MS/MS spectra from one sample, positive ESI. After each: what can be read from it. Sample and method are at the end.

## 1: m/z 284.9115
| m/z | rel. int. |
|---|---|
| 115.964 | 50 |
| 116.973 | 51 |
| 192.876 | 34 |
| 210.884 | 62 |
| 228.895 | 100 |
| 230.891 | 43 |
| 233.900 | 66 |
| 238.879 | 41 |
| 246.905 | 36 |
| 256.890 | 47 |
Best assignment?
Reads as inorganic or metal-containing ion. Estimated probability 0.80. Observed at 11.2 min.

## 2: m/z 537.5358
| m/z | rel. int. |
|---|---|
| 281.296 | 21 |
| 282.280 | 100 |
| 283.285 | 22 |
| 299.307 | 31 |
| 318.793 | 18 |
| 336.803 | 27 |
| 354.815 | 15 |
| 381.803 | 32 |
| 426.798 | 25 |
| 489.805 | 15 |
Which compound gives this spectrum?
Tentatively N-[2-(hexadecanoylamino)ethyl]hexadecanamide, CCCCCCCCCCCCCCCC(=O)NCCNC(=O)CCCCCCCCCCCCCCC or a related isomer (C34H68N2O2, [M+H]+). Observed at 11.3 min.

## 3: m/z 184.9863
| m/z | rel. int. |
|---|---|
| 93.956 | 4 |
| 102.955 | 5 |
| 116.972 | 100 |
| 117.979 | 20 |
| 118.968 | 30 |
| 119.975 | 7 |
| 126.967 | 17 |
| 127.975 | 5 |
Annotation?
Reads as inorganic or metal-containing ion. Estimated probability 0.80. Observed at 11.5 min.

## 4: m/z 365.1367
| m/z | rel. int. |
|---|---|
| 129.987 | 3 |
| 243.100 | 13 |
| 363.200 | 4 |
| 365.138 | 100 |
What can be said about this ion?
Ion formula probably C20H22NaO5+. Estimated probability 0.59. Observed at 11.8 min.

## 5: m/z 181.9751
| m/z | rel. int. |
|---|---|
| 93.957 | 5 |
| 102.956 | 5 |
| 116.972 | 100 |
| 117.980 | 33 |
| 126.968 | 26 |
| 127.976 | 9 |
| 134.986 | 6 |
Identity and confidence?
Reads as inorganic or metal-containing ion. Estimated probability 0.80. Observed at 11.8 min.

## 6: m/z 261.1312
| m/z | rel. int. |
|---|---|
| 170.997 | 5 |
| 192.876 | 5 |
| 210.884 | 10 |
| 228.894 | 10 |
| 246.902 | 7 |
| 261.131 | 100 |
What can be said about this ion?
Reads as inorganic or metal-containing ion. A better scan would help confirm this. Estimated probability 0.78. Observed at 12.1 min.

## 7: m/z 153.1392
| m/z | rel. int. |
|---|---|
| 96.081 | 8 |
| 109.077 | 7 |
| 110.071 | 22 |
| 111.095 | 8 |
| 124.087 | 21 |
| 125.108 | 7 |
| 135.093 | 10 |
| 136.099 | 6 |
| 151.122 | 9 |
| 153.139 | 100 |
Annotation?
The ion is C9H17N2+. Observed at 12.1 min.

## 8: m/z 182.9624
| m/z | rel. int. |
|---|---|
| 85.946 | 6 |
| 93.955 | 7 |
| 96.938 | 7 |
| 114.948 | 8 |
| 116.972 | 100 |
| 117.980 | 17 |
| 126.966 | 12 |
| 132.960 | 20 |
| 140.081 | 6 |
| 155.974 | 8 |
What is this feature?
Reads as inorganic or metal-containing ion. Estimated probability 0.80. Observed at 12.1 min.

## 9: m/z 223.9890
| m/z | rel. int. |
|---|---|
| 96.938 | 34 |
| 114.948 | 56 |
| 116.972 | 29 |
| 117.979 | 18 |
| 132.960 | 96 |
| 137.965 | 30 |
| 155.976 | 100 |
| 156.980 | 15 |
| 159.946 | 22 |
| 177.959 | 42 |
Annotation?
Reads as inorganic or metal-containing ion. Estimated probability 0.80. Observed at 12.1 min.

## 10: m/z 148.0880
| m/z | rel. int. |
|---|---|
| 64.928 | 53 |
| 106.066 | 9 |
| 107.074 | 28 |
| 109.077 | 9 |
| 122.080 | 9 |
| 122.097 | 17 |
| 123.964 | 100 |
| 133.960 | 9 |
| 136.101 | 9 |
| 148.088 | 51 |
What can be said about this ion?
Ion formula probably C8H10N3+. Possibly formed in the source. Much of the strong signal is not assigned to this ion. Observed at 12.2 min.

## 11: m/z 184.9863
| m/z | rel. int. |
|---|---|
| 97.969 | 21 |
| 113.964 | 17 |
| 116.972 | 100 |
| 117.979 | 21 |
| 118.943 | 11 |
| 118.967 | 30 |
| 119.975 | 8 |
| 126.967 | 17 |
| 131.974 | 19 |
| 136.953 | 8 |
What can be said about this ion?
Reads as inorganic or metal-containing ion. Estimated probability 0.80. Observed at 12.2 min.

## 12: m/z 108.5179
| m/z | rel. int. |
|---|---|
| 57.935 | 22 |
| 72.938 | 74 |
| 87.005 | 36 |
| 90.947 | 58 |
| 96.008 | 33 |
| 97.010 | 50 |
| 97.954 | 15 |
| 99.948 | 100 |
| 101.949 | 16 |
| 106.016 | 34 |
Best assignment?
Reads as inorganic or metal-containing ion. A better scan would help confirm this. Estimated probability 0.78. Observed at 12.2 min.

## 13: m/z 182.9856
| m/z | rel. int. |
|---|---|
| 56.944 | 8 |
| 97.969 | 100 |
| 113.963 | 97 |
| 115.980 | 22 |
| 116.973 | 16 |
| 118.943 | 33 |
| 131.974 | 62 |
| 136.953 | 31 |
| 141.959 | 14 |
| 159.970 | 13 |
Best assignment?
Reads as inorganic or metal-containing ion. Estimated probability 0.80. Observed at 12.4 min.

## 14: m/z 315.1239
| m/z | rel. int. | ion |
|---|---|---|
| 105.034 | 35 | C7H5O+ |
| 149.060 | 100 | C9H9O2+ |
| 150.065 | 10 |  |
What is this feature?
Likely Diethylene glycol dibenzoate, O=C(OCCOCCOC(=O)c1ccccc1)c1ccccc1 or a close isomer (C18H18O5, [M+H]+). Estimated probability 0.89. Observed at 12.5 min.
Chance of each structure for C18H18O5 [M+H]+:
42% Diethylene glycol dibenzoate, O=C(OCCOCCOC(=O)c1ccccc1)c1ccccc1
58% none of these

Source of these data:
Acquired on: maXis
Preparation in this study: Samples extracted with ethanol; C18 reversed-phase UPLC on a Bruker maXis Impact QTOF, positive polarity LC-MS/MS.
Run type: standard
Material: standard mix
Method: C18 RP-UPLC maXis Impact positive mode
Tags: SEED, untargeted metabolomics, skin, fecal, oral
